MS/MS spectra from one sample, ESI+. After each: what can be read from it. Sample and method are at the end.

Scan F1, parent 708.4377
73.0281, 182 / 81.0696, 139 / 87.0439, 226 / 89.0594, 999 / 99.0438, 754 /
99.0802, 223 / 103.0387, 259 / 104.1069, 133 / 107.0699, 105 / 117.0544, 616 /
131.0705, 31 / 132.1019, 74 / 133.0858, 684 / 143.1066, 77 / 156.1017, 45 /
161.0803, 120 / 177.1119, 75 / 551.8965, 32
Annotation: C31H66NO16+; most likely C31H62O16 as [M+NH4]+. No structure assigned. Elutes at 9.7 min.
Annotated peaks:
- 73.0281 C3H5O2+
- 81.0696 C6H9+
- 87.0439 C4H7O2+
- 89.0594 C4H9O2+
- 99.0438 C5H7O2+
- 99.0802 C6H11O+
- 103.0387 C4H7O3+
- 107.0699 C4H11O3+
- 117.0544 C5H9O3+
- 133.0858 C6H13O3+
- 143.1066 C8H15O2+
- 156.1017 C8H14NO2+
- 161.0803 C7H13O4+
- 177.1119 C8H17O4+

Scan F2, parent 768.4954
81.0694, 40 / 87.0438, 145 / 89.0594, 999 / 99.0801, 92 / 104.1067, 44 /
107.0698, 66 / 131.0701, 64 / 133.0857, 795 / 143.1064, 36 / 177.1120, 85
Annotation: C34H74NO17+; most likely C34H70O17 as [M+NH4]+. No structure assigned. Likely class: Organooxygen compounds. Elutes at 9.7 min.
Chance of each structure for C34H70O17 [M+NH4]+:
- CCC(CO)(COCCOCCOCCOCCOCCOCCOCCO)COCCOCCOCCOCCOCCOCCOCCO (in silico), p=0.07
- CCC(COCCOCCOCCOCCO)(COCCOCCOCCOCCOCCO)COCCOCCOCCOCCOCCO (in silico), p=0.04
- something else, p=0.89
Annotated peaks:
- 81.0694 C6H9+
- 87.0438 C4H7O2+
- 89.0594 C4H9O2+
- 99.0801 C6H11O+
- 107.0698 C4H11O3+
- 131.0701 C6H11O3+
- 133.0857 C6H13O3+
- 177.1120 C8H17O4+

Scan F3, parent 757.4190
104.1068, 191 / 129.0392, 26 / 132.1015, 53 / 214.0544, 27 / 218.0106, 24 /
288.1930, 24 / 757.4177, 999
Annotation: Tentative composition C33H66NaO17+. Another ion of the same compound would help confirm this. Elutes at 9.9 min.

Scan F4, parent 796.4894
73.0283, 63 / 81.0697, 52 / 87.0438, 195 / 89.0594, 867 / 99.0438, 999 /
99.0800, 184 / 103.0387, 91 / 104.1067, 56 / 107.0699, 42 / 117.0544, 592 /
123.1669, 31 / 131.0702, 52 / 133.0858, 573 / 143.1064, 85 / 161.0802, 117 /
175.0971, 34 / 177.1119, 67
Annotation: C35H74NO18+; most likely C35H70O18 as [M+NH4]+. No structure assigned. Elutes at 10.1 min.
Annotated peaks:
- 73.0283 C3H5O2+
- 81.0697 C6H9+
- 87.0438 C4H7O2+
- 89.0594 C4H9O2+
- 99.0438 C5H7O2+
- 99.0800 C6H11O+
- 103.0387 C4H7O3+
- 107.0699 C4H11O3+
- 117.0544 C5H9O3+
- 131.0702 C6H11O3+
- 133.0858 C6H13O3+
- 143.1064 C8H15O2+
- 161.0802 C7H13O4+
- 177.1119 C8H17O4+

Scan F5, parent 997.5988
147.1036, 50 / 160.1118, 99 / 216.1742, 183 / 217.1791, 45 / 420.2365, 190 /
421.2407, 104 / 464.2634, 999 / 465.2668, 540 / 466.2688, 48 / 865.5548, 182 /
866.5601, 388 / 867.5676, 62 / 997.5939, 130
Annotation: Neutral losses: C5H8O4 to 865.5548. Small ions: 160.1118 C11H14N+. Elutes at 10.1 min.

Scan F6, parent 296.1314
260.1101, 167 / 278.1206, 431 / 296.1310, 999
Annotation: C15H22NO3S+; most likely C15H21NO3S as [M+H]+. No structure assigned. Elutes at 10.9 min.
Annotated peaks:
- 260.1101 C15H18NOS+ loss of 2 H2O
- 278.1206 C15H20NO2S+ loss of H2O
- 296.1310 C15H22NO3S+ precursor

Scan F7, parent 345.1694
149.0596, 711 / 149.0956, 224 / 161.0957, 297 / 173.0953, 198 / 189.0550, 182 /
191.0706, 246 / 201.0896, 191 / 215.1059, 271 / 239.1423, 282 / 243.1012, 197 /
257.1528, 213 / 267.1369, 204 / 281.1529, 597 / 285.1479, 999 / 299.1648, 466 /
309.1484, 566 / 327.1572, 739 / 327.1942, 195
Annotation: Neutral losses: 2 H2O to 309.1484, CH2O2 to 299.1648, C2H4O2 to 285.1479, CH2O2 + H2O to 281.1529. Small ions: 149.0956 C10H13O+. Elutes at 11.0 min.

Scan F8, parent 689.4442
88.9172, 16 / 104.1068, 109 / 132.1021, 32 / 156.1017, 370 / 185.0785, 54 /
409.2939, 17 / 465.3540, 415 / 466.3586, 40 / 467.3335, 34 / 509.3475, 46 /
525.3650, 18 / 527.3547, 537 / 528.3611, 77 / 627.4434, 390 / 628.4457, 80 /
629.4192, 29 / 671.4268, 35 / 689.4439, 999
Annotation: Small ions: 156.1017 C8H14NO2+, 132.1021 C6H14NO2+, 104.1068 C5H14NO+. Elutes at 11.7 min.

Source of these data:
Sample origin: Ostreopsis
Instrument: LTQ Orbitrap Elite
Material: culture supernatant
Extract: PPL solid phase extraction at pH 8
Project: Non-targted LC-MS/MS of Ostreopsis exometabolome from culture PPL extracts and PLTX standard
